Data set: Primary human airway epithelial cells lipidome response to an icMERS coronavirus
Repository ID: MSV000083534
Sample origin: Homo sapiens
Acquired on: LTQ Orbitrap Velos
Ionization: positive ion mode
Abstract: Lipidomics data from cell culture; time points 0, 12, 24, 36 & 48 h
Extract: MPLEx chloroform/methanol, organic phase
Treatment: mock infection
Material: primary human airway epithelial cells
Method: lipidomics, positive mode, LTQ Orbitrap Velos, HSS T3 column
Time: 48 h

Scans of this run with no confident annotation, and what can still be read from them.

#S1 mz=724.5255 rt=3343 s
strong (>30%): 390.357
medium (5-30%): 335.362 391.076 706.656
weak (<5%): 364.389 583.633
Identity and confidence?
Ion formula C41H75NO7P+; adduct and structure open. Class: Glycerophospholipids. This scan alone may not settle the call.
Peak formulas, by exact mass: 390.357 = C22H48NO4+

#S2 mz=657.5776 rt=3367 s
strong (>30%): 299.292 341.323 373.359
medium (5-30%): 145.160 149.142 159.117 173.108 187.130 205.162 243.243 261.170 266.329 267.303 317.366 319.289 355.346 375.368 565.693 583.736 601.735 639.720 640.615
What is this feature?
Ion formula C43H77O4+; adduct and structure open. This scan alone may not settle the call.

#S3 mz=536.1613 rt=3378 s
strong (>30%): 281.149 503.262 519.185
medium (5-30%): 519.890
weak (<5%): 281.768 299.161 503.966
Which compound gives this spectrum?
Likely siloxane background ion. This scan alone may not settle the call.

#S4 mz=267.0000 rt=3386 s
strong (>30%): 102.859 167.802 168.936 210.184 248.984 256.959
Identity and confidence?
Likely inorganic or metal-containing ion.

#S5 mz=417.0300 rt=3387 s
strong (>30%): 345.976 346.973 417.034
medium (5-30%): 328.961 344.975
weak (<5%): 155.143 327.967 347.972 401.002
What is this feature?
Likely inorganic or metal-containing ion.

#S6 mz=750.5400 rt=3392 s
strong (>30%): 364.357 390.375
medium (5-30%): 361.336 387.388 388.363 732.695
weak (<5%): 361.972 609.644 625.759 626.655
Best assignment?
Ion formula C43H77NO7P+; adduct and structure open. This scan alone may not settle the call.

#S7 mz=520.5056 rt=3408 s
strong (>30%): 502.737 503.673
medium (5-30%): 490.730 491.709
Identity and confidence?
Tentative composition C34H66NO2+. Some main peaks are unassigned, so the spectrum may be mixed.

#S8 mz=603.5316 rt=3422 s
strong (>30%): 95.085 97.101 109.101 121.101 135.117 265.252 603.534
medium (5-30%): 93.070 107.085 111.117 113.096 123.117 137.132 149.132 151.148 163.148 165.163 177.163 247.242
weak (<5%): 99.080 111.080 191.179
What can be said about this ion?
Likely formula C39H72O5 ([M+H-H2O]+, ion C39H71O4+). Class: Glycerolipids.
Peak formulas, by exact mass: 603.534 = C39H71O4+ (precursor); 265.252 = C18H33O+; 247.242 = C18H31+; 191.179 = C14H23+; 177.163 = C13H21+; 165.163 = C12H21+; 163.148 = C12H19+; 151.148 = C11H19+; 149.132 = C11H17+; 137.132 = C10H17+; 135.117 = C10H15+; 123.117 = C9H15+; 121.101 = C9H13+; 113.096 = C7H13O+; 111.117 = C8H15+; 111.080 = C7H11O+; 109.101 = C8H13+; 107.085 = C8H11+; 99.080 = C6H11O+; 97.101 = C7H13+; 95.085 = C7H11+; 93.070 = C7H9+

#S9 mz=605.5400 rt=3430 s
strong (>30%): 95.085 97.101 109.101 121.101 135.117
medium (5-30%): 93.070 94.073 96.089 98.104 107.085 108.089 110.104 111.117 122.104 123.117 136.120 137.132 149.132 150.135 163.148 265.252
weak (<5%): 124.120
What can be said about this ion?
By mass alone: 163.148 C12H19+, 149.132 C11H17+, 137.132 C10H17+, 135.117 C10H15+, 123.117 C9H15+, 121.101 C9H13+, 111.117 C8H15+, 109.101 C8H13+, 107.085 C8H11+, 97.101 C7H13+, 95.085 C7H11+, 93.070 C7H9+.

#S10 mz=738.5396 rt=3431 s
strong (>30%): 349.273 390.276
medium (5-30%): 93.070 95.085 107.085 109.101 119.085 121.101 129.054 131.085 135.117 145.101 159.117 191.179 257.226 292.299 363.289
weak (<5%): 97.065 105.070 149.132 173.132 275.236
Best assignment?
Likely formula C42H76NO7P ([M+H]+, ion C42H77NO7P+). Class: Glycerophospholipids.
Peak formulas, by exact mass: 390.276 = C20H41NO4P+; 363.289 = C23H39O3+; 349.273 = C22H37O3+; 292.299 = C20H38N+; 257.226 = C19H29+; 191.179 = C14H23+; 159.117 = C12H15+; 149.132 = C11H17+; 145.101 = C11H13+; 135.117 = C10H15+; 131.085 = C10H11+; 129.054 = C6H9O3+; 121.101 = C9H13+; 119.085 = C9H11+; 109.101 = C8H13+; 107.085 = C8H11+; 97.065 = C6H9O+; 95.085 = C7H11+; 93.070 = C7H9+

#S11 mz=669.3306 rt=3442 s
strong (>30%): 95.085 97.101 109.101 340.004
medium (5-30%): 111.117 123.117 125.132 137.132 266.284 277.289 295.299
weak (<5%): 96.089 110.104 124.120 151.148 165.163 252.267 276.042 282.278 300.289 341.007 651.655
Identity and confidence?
By mass alone: 137.132 C10H17+, 125.132 C9H17+, 123.117 C9H15+, 111.117 C8H15+, 109.101 C8H13+, 97.101 C7H13+, 95.085 C7H11+.

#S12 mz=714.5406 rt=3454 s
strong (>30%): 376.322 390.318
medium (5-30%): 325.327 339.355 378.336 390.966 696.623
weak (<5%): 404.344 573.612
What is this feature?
Ion formula C40H77NO7P+; adduct and structure open. This scan alone may not settle the call.

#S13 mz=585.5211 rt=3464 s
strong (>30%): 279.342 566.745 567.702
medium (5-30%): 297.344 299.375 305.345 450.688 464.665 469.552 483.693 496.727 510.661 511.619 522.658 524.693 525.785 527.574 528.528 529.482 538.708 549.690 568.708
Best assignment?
Likely inorganic or metal-containing ion.

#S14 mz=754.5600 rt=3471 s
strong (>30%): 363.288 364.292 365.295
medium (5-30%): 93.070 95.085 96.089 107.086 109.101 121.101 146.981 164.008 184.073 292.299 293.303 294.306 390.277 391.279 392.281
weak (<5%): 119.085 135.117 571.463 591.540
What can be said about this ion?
By mass alone: 121.101 C9H13+, 109.101 C8H13+, 107.086 C8H11+, 95.085 C7H11+, 93.070 C7H9+.

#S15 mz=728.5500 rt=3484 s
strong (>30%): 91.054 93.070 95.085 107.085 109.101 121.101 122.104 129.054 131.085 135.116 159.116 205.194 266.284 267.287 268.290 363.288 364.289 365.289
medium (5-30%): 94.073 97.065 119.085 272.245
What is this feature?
By mass alone: 159.116 C12H15+, 135.116 C10H15+, 131.085 C10H11+, 129.054 C6H9O3+, 121.101 C9H13+, 119.085 C9H11+, 109.101 C8H13+, 107.085 C8H11+, 97.065 C6H9O+, 95.085 C7H11+, 93.070 C7H9+, 91.054 C7H7+. Commonly read as 91.054 (benzyl or tropylium), though other structures fit.

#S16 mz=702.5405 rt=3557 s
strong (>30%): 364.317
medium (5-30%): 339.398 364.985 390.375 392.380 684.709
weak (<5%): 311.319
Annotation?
Ion formula C39H77NO7P+; adduct and structure open. This scan alone may not settle the call. Some main peaks are unassigned, so the spectrum may be mixed.

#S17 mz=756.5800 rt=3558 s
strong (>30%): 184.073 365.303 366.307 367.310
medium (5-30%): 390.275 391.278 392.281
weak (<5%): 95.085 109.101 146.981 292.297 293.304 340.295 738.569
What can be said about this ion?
Unassigned.

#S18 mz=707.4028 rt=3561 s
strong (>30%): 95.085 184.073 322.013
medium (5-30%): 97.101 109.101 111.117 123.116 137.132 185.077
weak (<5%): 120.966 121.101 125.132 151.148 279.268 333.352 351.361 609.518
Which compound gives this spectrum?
Candidate ion formulas, none certain: C44H55N2O6+ (score 0.11, explains 91%). By mass alone: 137.132 C10H17+, 123.116 C9H15+, 111.117 C8H15+, 109.101 C8H13+, 97.101 C7H13+, 95.085 C7H11+.

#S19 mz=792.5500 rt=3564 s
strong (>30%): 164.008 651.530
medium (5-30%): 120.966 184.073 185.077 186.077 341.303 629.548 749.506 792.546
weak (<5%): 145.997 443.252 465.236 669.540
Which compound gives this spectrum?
Tentative composition C43H80NNaO8P+. Class: Glycerophospholipids.
Peak formulas, by exact mass: 792.546 = C43H80NNaO8P+ (precursor); 749.506 = C41H75NaO8P+ (loss of C2H5N); 651.530 = C41H72NaO4+; 341.303 = C21H41O3+; 164.008 = C2H8NNaO4P+

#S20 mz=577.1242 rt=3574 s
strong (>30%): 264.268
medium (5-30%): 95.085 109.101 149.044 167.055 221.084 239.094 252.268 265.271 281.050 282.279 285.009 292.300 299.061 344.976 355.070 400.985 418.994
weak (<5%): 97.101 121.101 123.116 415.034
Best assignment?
By mass alone: 109.101 C8H13+, 95.085 C7H11+.

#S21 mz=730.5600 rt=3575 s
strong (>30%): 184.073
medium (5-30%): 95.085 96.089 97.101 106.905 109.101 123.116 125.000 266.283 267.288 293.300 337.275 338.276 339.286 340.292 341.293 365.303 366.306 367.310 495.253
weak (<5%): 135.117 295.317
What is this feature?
By mass alone: 123.116 C9H15+, 109.101 C8H13+, 97.101 C7H13+, 95.085 C7H11+.

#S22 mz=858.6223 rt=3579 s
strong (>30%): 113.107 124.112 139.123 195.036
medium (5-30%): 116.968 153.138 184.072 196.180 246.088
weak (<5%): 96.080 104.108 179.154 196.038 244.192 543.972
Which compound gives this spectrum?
By mass alone: 153.138 C9H17N2+, 139.123 C8H15N2+, 124.112 C8H14N+, 113.107 C6H13N2+.
